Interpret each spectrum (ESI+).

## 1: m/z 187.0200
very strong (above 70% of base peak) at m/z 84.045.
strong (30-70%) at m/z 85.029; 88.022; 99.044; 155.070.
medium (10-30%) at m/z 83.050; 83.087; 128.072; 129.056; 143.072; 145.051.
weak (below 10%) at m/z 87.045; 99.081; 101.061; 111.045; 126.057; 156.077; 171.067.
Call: By mass alone: 85.029 C4H5O2+. Observed at 0.2 min.

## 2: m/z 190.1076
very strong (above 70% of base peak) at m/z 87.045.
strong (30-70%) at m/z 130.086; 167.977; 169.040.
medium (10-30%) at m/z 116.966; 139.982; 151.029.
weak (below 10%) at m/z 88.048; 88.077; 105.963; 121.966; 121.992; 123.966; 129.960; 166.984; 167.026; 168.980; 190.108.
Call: The ion is C8H16NO4+. This scan alone may not settle the call. Much of the strong signal is not assigned to this ion. Observed at 0.5 min.

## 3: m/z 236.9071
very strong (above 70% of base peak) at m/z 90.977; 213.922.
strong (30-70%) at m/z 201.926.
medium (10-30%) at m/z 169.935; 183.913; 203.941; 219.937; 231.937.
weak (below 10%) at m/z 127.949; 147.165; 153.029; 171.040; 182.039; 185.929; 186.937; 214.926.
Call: Likely inorganic or metal-containing ion. (p = 0.80). Observed at 0.6 min.

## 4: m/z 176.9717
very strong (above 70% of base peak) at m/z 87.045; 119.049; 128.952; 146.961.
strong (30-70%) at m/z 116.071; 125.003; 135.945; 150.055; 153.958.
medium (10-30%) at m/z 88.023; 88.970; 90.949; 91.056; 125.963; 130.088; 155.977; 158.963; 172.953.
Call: Neutral losses: CH2O to 146.961. Observed at 1.2 min.

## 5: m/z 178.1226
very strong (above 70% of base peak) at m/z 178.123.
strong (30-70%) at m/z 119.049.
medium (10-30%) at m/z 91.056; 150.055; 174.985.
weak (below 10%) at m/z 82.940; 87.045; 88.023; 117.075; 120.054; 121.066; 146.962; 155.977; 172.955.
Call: The ion is C11H16NO+. Observed at 1.5 min.

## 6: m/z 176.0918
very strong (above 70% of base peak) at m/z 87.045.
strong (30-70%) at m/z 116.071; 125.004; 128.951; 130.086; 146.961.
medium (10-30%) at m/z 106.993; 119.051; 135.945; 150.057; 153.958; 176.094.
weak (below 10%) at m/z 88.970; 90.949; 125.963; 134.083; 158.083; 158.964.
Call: Ion C7H14NO4+, likely [M+H]+ of C7H13NO4; structure open. Much of the strong signal is not assigned to this ion. Observed at 1.5 min.

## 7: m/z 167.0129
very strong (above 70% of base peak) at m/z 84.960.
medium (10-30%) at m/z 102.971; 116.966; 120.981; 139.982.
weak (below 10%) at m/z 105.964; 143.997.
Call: Likely inorganic or metal-containing ion. (p = 0.80). Observed at 1.8 min.

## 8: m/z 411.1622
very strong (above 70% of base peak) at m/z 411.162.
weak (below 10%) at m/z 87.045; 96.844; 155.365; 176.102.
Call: The ion is C18H28NaO9+. This scan alone may not settle the call. Observed at 1.9 min.

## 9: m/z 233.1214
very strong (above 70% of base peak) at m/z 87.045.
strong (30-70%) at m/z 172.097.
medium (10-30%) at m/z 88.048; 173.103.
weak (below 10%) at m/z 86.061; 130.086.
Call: Ion C10H18NO5+, likely [M+H]+ of C10H17NO5; structure open. What was isolated is the M+1 isotope of that ion. (p = 0.91). Observed at 2.1 min.

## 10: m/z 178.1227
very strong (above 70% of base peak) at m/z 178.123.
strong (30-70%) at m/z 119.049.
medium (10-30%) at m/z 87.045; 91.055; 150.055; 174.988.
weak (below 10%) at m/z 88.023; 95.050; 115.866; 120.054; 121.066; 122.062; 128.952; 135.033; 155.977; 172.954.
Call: The ion is C11H16NO+. Observed at 2.1 min.

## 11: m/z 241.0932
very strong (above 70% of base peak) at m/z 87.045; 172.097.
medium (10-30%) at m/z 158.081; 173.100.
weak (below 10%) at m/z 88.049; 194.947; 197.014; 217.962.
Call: By mass alone: 158.081 C7H12NO3+, 87.045 C4H7O2+. Observed at 2.4 min.

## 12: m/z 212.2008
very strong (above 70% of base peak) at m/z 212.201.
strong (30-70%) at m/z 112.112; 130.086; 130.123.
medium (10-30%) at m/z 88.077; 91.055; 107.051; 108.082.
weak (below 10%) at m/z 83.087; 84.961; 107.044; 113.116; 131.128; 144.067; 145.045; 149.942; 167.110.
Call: Ion C13H26NO+, likely [M+H]+ of C13H25NO; structure open. (p = 0.90). Observed at 2.6 min.
Peak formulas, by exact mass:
- 83.087: C6H11+
- 91.055: C7H7+
- 112.112: C7H14N+
- 130.123: C7H16NO+ loss of C6H10
- 212.201: precursor

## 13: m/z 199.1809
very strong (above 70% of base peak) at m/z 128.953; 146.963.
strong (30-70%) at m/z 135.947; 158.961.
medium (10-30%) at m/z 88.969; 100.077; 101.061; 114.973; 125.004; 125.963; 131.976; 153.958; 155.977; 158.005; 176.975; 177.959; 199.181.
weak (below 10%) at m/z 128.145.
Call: Tentative composition C11H23N2O+. The call may need more than this one scan. Much of the strong signal is not assigned to this ion. Observed at 2.7 min.

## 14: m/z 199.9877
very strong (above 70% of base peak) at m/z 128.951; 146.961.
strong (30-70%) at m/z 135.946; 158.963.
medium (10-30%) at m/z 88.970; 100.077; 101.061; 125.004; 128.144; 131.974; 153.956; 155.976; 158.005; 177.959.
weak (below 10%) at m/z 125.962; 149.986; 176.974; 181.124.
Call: Likely inorganic or metal-containing ion. (p = 0.80). Observed at 3.1 min.

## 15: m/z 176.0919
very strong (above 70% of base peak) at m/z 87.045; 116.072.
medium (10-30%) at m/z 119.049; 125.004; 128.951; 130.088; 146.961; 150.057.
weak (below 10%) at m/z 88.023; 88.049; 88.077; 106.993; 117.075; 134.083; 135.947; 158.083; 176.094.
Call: The ion is C7H14NO4+. Much of the strong signal is not assigned to this ion. Observed at 3.3 min.

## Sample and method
Source: Zea mays
Acquired on: Q-Exactive
Method: Q-Exactive LC-MS/MS
Health: healthy
Title: 3D-Maize I
